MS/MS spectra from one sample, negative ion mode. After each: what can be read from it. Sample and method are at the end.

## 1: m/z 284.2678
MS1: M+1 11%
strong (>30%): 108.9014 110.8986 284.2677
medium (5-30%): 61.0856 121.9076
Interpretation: Best ion formula, uncertain: C18H35O2-. What was isolated is the M+1 isotope of that ion. Retention time: 1272 s. Collision energy 35.

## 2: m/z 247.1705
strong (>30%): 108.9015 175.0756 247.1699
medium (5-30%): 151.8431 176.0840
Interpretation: Ion C16H23O2-, likely [M-H]- of C16H24O2; structure open. The spectrum may be mixed. Retention time: 1271 s. Collision energy 35.

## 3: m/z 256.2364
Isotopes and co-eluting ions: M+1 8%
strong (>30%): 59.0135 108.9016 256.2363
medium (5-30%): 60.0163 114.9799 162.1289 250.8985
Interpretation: Ion C16H31O2-, likely [M-H]- of C16H32O2; structure open. What was isolated is the M+1 isotope of that ion. Retention time: 1271 s. Collision energy 35.

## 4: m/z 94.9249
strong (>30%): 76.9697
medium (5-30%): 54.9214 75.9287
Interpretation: Reads as inorganic or metal-containing ion. This scan alone may not settle the call. Retention time: 1273 s. Collision energy 35.

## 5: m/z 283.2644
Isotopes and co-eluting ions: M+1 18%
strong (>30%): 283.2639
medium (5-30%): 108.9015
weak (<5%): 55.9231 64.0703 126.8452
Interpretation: Best ion formula, uncertain: C18H35O2-. Retention time: 1272 s. Collision energy 35.

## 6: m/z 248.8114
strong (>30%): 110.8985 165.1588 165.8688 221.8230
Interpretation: Reads as inorganic or metal-containing ion. Retention time: 1271 s. Collision energy 35.

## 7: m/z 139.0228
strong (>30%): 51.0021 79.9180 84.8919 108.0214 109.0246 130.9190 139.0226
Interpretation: Ion formula C6H4NO3-; adduct and structure open. What was isolated is the M+1 isotope of that ion. Retention time: 1273 s. Collision energy 35.

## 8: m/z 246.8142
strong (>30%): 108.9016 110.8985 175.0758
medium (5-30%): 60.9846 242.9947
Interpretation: Reads as inorganic or metal-containing ion. The spectrum may be mixed. Retention time: 1273 s. Collision energy 35.

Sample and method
Organism: Vibrio cholerae
Mass spectrometer: Thermo Fusion Orbitrap
Study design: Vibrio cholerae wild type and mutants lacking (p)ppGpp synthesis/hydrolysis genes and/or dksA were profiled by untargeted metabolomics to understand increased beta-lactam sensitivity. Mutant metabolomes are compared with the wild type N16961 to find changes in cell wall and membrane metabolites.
Sample: material: bacterial cells; method: hilic neg; strain: N16961 background; factor: mutanat; sample source: Bacterial origin
Project: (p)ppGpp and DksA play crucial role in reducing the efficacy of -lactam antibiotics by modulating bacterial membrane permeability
